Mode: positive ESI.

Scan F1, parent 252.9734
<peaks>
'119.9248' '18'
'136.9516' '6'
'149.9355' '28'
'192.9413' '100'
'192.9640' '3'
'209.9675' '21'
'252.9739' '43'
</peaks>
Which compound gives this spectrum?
Reads as inorganic or metal-containing ion.

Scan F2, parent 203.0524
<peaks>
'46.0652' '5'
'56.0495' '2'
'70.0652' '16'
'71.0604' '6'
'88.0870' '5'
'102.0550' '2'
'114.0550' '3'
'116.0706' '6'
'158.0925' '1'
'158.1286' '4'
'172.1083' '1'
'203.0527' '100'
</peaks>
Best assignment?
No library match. Formula: undetermined. By mass alone: 71.0604 C3H7N2+, 56.0495 C3H6N+.

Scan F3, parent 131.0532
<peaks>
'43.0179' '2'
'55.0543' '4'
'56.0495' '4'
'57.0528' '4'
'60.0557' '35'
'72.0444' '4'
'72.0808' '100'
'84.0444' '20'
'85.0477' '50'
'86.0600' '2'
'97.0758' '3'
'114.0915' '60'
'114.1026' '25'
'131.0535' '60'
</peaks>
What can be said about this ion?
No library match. Formula: undetermined. Precursor loses CH2O2 to 85.0477.

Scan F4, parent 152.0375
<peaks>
'42.0339' '20' C2H4N+ (loss of C2H6O3S)
'70.0288' '2'
'73.0285' '2'
'88.0393' '100' C3H6NO2+ (loss of CH4OS)
'89.0478' '2'
'106.0321' '3'
'152.0376' '20' precursor
</peaks>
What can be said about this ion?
Likely S-Methyl-cysteine sulfoxide, C[S+]([O-])CC(N)C(=O)O (C4H9NO3S, [M+H]+). Likely class: Carboxylic acids and derivatives.
Structure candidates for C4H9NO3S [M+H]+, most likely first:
  S-Methyl-cysteine sulfoxide, C[S+]([O-])CC(N)C(=O)O: 0.76
  other: 0.24

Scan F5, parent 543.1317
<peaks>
'139.9151' '2'
'176.8829' '1'
'240.8664' '2'
'381.0793' '5' C15H18NaO10+ (loss of C6H10O5)
'543.1321' '100' precursor
</peaks>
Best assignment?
Ion formula probably C21H28NaO15+.

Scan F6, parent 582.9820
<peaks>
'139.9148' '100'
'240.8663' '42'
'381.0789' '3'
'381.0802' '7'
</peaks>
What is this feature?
Reads as inorganic or metal-containing ion.

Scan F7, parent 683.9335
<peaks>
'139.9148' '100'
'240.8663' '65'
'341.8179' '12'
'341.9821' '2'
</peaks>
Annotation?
Reads as inorganic or metal-containing ion.

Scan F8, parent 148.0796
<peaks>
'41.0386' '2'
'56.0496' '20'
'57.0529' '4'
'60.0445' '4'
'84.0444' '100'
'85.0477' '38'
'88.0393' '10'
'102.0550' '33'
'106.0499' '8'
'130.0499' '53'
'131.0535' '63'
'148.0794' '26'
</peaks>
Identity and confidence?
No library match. Formula: undetermined. Precursor loses NH3 to 131.0535. By mass alone: 56.0496 C3H6N+.
